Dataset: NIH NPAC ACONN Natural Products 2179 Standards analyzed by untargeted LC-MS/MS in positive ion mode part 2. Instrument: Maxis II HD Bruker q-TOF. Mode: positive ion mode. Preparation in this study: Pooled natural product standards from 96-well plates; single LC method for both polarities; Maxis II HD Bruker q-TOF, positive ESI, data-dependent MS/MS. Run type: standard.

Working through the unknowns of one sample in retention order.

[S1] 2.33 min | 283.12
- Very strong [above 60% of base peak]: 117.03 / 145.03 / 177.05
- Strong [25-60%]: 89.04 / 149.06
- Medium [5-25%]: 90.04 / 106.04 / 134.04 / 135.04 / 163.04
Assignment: Ion C14H19O6+, likely [M+H]+ of C14H18O6; structure open. Class: Cinnamic acids and derivatives.
Ranked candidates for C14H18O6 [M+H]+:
- COc1cc(C=CC(=O)OCCOCCO)ccc1O, p=0.38
- not listed, p=0.62

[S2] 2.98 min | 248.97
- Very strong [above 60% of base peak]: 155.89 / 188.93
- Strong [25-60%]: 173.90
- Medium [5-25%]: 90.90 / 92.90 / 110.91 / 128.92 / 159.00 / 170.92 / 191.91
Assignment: Likely inorganic or metal-containing ion. This scan alone may not settle the call.

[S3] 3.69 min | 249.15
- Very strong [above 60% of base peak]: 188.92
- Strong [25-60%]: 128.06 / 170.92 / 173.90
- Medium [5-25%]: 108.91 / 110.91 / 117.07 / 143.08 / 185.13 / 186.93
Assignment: Composition C15H21O3+; not identified further.

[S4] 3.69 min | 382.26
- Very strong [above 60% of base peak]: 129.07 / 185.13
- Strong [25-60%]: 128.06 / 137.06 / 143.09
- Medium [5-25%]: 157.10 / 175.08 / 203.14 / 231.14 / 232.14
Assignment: Ion C21H36NO5+, likely [M+NH4]+ of C21H32O5; structure open.
Ranked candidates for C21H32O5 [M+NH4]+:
- C=C1C(=O)OC2CC(C)=C(C(C)CCCO)C(OC(=O)CC(C)CC)C12, p=0.38
- C=C1C(=O)OC2CC(COC(=O)CC(C)CC)=C(C(C)CCCO)CC12, p=0.19
- not listed, p=0.43

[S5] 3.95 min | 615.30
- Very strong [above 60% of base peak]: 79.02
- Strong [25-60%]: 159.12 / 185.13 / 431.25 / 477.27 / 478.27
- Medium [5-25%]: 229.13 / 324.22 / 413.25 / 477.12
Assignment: Best ion formula, uncertain: C33H44NO10+. What was isolated is the M+1 isotope of that ion.

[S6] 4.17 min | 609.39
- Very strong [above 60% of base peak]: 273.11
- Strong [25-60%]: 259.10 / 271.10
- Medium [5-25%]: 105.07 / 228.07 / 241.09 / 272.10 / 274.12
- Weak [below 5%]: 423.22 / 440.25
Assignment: Ion C36H53N2O6+, likely [M+H]+ of C36H52N2O6; structure open. Class: Benzene and substituted derivatives.
Ranked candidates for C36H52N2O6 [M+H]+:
- COc1cc(CNC(=O)CCCCC=CC(C)C)cc(-c2cc(CNC(=O)CCCCC=CC(C)C)cc(OC)c2O)c1O, p=0.30
- COc1c(O)ccc(CNC(=O)CCCCC=CC(C)C)c1-c1c(CNC(=O)CCCCC=CC(C)C)ccc(O)c1OC, p=0.06
- COc1cc(CNC(=O)CCCCC=CC(C)C)cc(-c2c(CNC(=O)CCCCC=CC(C)C)ccc(O)c2OC)c1O, p=0.04
- not listed, p=0.60
